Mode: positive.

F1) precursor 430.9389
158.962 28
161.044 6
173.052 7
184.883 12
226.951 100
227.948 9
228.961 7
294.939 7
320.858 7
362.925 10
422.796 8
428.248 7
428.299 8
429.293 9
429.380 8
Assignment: Reads as inorganic or metal-containing ion. Eluted at 11.1 min.

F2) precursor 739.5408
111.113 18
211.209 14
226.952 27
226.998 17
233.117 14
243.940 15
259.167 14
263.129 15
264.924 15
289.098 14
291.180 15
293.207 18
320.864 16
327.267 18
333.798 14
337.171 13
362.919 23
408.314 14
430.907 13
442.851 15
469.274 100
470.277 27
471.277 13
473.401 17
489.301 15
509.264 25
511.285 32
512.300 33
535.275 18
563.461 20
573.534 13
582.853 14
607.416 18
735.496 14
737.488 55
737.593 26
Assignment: Tentative composition C40H76NaO10+. This ion alone may not settle the call. Eluted at 10.6 min.

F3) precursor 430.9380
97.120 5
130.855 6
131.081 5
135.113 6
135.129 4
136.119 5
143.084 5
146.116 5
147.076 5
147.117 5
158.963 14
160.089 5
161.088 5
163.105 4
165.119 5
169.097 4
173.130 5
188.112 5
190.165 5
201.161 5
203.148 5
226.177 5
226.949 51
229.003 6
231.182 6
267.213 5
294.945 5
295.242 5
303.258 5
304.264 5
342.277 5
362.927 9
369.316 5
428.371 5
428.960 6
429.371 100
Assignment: Reads as inorganic or metal-containing ion. This scan alone may not settle the call. Eluted at 10.8 min.

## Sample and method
Sample origin: Cyanobacteria
MS platform: maXis
Preparation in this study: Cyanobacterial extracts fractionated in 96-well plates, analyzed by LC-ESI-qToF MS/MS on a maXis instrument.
Method: LC-ESI-qToF MS/MS, maXis
Dataset: Cyanobacteria
Accession: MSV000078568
